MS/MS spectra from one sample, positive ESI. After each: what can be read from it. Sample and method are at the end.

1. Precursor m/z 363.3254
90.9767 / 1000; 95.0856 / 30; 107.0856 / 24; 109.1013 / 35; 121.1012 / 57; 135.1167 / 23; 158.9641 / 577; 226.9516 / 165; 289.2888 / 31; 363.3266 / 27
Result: Ion formula C24H43O2+; adduct and structure open. A better scan would help confirm this. Some main peaks are unassigned, so the spectrum may be mixed. Observed at 7.1 min.

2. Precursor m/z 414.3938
81.0698 / 82 <C6H9+>; 83.0858 / 94 <C6H11+>; 85.1012 / 134 <C6H13+>; 95.0856 / 244 <C7H11+>; 97.1011 / 132 <C7H13+>; 99.0804 / 243 <C6H11O+>; 109.1012 / 442 <C8H13+>; 111.0804 / 207 <C7H11O+>; 111.1168 / 105 <C8H15+>; 113.0961 / 67 <C7H13O+>; 121.1011 / 81 <C9H13+>; 123.1168 / 135 <C9H15+>; 127.1117 / 337 <C8H15O+>; 137.1324 / 134 <C10H17+>; 151.1118 / 85 <C10H15O+>; 169.1223 / 1000 <C10H17O2+>; 261.2577 / 547; 279.2680 / 654; 309.3148 / 581 <C21H41O+>; 315.3053 / 102 <C23H39+ loss of C2H13NO3>; 333.3145 / 160 <C23H41O+ loss of C2H11NO2>; 351.3258 / 937 <C23H43O2+ loss of C2H9NO>
Result: C25H52NO3+; most likely C25H48O3 as [M+NH4]+. No structure assigned. Observed at 7.1 min.

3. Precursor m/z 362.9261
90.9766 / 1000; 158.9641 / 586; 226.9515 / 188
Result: Reads as inorganic or metal-containing ion. Observed at 7.1 min.

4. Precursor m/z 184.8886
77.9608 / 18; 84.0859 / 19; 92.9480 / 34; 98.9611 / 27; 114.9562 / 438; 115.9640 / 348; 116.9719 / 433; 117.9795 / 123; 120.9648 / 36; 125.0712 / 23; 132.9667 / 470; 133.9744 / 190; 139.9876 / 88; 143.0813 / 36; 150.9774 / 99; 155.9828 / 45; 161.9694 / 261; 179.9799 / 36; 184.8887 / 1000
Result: Reads as inorganic or metal-containing ion. Observed at 7.2 min.

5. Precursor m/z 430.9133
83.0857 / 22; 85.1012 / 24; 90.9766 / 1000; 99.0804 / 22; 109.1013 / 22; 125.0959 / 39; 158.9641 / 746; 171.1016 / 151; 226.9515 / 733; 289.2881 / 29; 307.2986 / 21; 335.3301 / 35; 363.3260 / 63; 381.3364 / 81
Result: Reads as salt cluster ion (C6H6O12Na7+). Observed at 7.1 min.

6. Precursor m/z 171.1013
83.0856 / 362 <C6H11+ loss of C3H4O3>; 89.0709 / 756; 93.0701 / 86 <C7H9+ loss of C2H6O3>; 100.1123 / 93; 107.0854 / 234 <C8H11+ loss of CH2O2 + H2O>; 109.0645 / 39; 111.0804 / 431 <C7H11O+ loss of C2H4O2>; 125.0961 / 1000 <C8H13O+ loss of CH2O2>; 153.0910 / 122 <C9H13O2+ loss of H2O>; 171.1013 / 195 <C9H15O3+ precursor>
Result: C9H15O3+; most likely C9H14O3 as [M+H]+. No structure assigned. Observed at 7.1 min.

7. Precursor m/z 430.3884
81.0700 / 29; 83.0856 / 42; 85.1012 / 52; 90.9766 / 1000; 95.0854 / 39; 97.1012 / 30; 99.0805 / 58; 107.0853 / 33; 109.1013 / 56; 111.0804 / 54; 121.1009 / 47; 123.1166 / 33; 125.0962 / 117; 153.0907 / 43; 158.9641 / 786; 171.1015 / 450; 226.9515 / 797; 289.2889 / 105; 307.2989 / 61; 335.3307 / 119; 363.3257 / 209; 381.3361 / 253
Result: Ion formula C25H52NO4+; adduct and structure open. A better scan would help confirm this. Some main peaks are unassigned, so the spectrum may be mixed. Observed at 7.1 min.

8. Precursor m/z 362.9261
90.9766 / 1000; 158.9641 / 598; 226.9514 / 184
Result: Reads as inorganic or metal-containing ion. Observed at 7.2 min.

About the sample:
Sample origin: Homo sapiens
Acquired on: Q Exactive
Sample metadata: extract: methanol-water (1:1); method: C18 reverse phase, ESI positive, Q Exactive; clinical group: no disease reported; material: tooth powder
Title: phase2 1000 teeth
